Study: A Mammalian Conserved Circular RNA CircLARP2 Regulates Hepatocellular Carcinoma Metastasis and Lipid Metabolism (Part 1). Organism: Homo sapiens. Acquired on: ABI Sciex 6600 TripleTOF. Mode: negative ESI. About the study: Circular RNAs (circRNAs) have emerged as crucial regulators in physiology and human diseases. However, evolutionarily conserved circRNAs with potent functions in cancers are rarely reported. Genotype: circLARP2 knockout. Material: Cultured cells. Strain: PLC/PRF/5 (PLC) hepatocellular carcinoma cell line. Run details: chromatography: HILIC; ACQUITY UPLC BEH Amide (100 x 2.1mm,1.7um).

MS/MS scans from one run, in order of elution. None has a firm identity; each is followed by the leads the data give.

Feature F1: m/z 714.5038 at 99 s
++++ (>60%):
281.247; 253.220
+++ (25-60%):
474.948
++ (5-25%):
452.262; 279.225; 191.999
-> C39H73NO8P-; most likely C39H74NO8P as [M-H]-. No structure assigned. Estimated probability 0.74.
Annotated peaks: 281.247 C18H33O2- | 253.220 C16H29O2-

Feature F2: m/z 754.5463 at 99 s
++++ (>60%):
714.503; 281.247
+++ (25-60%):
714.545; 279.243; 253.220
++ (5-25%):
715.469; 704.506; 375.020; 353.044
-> Tentative composition C42H77NO8P-. Another ion of the same compound would help confirm this. Estimated probability 0.74. The spectrum may be mixed.
Annotated peaks: 714.503 C39H73NO8P- loss of C3H4 | 281.247 C18H33O2- | 253.220 C16H29O2-

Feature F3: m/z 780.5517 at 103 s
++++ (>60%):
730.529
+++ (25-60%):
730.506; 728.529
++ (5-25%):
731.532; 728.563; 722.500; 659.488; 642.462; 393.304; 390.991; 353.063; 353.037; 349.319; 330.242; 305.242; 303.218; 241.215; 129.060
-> Tentative composition C42H80NNaO8P-. Another ion of the same compound would help confirm this. The spectrum may be mixed.

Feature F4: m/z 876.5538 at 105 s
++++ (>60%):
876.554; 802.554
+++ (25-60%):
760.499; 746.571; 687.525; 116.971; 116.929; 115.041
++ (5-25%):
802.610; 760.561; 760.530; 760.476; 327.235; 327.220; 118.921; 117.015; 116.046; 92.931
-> Tentatively the lipid PC 44:12 (C52H80NO8P, [M-H]-). Estimated probability 0.58. The spectrum may be mixed.
Annotated peaks: 876.554 C52H79NO8P- precursor | 802.554 C50H77NO5P- loss of C2H2O3 | 327.235 C22H31O2- | 115.041 C5H7O3-

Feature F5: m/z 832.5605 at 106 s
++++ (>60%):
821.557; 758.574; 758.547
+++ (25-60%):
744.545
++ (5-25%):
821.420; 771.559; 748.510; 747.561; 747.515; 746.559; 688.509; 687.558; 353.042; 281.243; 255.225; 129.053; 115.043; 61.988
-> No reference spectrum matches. Formula: undetermined. Losses from the precursor: C3H2O3 to 746.559.

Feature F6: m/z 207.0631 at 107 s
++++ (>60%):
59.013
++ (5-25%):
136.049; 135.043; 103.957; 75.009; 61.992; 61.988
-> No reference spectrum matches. Formula: undetermined. By mass alone: 75.009 C2H3O3-, 59.013 C2H3O2-. The spectrum may be mixed.

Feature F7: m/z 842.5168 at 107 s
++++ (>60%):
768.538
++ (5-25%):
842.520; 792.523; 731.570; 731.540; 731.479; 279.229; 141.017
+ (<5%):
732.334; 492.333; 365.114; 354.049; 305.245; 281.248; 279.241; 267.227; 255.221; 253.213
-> Tentative composition C44H77NO12P-. The spectrum may be mixed.

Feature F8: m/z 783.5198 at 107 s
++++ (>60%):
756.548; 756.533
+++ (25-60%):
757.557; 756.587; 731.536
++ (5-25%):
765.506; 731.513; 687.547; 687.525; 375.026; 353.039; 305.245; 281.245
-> Tentative composition C43H76O10P-.

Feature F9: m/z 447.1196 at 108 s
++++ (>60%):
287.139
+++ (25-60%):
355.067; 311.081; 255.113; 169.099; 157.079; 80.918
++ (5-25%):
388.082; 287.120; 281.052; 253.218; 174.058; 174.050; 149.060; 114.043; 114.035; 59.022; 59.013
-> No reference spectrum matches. Candidate ion formulas, none certain: C16H23N4O9S- (87% of fragment height). By mass alone: 59.013 C2H3O2-.

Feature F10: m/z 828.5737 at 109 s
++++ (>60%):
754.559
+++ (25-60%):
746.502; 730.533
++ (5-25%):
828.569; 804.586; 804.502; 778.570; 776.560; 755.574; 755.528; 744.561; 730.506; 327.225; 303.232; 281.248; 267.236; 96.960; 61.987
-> Tentative composition C45H83NO10P-. A better scan would help confirm this. The spectrum may be mixed.

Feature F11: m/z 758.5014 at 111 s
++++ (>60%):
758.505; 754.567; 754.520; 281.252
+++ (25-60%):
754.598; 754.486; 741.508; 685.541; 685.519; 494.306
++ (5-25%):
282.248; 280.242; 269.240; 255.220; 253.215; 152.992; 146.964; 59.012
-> Tentative composition C40H73NO10P-.

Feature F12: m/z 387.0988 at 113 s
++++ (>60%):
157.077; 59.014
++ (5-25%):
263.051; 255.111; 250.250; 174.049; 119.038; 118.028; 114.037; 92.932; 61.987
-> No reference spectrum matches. Candidate ion formulas, none certain: C14H19N4O7S- (84% of fragment height); C17H18F3N2O3S- (84% of fragment height). By mass alone: 59.014 C2H3O2-.

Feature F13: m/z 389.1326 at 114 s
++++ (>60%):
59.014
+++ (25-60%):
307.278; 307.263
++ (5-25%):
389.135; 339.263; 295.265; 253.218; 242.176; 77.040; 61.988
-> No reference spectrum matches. Formula: undetermined. By mass alone: 77.040 C6H5-, 59.014 C2H3O2-.

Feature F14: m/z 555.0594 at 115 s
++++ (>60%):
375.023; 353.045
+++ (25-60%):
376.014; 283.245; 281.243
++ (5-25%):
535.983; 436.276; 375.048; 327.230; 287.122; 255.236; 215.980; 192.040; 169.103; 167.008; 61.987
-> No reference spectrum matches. Formula: undetermined. The spectrum may be mixed.

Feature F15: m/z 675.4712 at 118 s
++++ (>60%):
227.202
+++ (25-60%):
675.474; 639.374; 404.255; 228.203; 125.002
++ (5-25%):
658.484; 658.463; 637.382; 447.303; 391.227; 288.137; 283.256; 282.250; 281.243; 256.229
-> Tentative composition C35H68N2O8P-. Estimated probability 0.65.
Possible structures for C35H69N2O8P [M-H]- (probability): 0.24 CCCCCCCCCCCCCC(=O)OCC(COP(=O)(O)OCC1NCCN1)OC(=O)CCCCCCCCCCCCC | 0.76 none of these
Annotated peaks: 675.474 C35H68N2O8P- precursor | 404.255 C20H39NO5P- | 391.227 C19H36O6P- | 256.229 C15H30NO2- | 227.202 C14H27O2- | 125.002 C2H6O4P-

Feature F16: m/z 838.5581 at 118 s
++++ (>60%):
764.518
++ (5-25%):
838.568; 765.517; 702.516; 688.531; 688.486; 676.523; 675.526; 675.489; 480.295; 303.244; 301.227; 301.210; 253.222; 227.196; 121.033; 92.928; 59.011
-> Tentative composition C44H82NNaO10P-. Another ion of the same compound would help confirm this. Estimated probability 0.86.

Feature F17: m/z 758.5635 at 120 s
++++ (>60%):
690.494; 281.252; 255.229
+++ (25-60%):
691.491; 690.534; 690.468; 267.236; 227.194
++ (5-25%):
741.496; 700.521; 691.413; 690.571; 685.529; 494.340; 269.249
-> Tentative composition C42H81NO8P-. A better scan would help confirm this.

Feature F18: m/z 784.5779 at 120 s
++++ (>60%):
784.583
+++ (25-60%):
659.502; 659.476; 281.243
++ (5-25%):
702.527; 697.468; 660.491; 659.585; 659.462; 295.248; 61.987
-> Tentative composition C44H83NO8P-. A better scan would help confirm this. Estimated probability 0.75.
Annotated peaks: 784.583 C44H83NO8P- precursor | 660.491 C36H71NO7P- | 659.502 C37H72O7P- | 659.462 C36H68O8P-

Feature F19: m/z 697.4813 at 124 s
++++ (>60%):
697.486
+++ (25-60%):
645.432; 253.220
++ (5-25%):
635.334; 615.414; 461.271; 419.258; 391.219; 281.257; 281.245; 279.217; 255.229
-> Likely the lipid PA 36:3 (C39H71O8P, [M-H]-). Estimated probability 0.74. The spectrum may be mixed.
Annotated peaks: 697.486 C39H70O8P- precursor | 645.432 C38H62O6P- loss of CH8O2 | 615.414 C37H60O5P- loss of C2H10O3 | 461.271 C23H42O7P- | 419.258 C21H40O6P- | 279.217 C14H31O5- | 253.220 C16H29O2-

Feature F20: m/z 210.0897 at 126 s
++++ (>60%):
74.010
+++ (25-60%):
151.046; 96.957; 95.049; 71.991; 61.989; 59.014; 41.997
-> Tentative composition C9H12N3O3-. Estimated probability 0.75.
Annotated peaks: 95.049 C6H7O- | 59.014 C2H3O2- | 41.997 CNO-

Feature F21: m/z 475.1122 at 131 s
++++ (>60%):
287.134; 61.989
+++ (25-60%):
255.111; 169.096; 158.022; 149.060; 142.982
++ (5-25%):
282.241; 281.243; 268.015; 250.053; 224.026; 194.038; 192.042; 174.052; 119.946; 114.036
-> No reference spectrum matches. Candidate ion formulas, none certain: C17H23N4O10S- (86% of fragment height).

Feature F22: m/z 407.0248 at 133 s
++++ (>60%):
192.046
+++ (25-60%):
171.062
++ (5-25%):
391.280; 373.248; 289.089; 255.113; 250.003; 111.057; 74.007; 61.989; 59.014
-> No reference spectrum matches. Formula: undetermined. By mass alone: 111.057 C5H7N2O-, 59.014 C2H3O2-.

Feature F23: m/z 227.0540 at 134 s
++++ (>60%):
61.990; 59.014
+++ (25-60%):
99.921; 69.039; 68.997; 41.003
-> Tentative composition C10H11O6-. A better scan would help confirm this. Estimated probability 0.72.
Annotated peaks: 68.997 C3HO2- | 59.014 C2H3O2- | 41.003 C2HO-

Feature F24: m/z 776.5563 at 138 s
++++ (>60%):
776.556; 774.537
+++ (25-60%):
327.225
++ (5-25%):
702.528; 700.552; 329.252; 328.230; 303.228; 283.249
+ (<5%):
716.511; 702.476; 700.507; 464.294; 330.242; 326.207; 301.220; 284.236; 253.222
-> Tentative composition C45H79NO7P-. A better scan would help confirm this.

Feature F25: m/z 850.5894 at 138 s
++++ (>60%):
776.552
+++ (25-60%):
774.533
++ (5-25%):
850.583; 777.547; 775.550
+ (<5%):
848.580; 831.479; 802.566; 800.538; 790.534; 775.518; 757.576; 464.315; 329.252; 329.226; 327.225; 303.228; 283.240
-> Tentative composition C48H85NO9P-. A better scan would help confirm this. Estimated probability 0.81.
Annotated peaks: 802.566 C47H81NO7P- loss of CH4O2 | 777.547 C45H78O8P- loss of C3H7NO | 776.552 C45H79NO7P- loss of C3H6O2 | 329.252 C22H33O2-
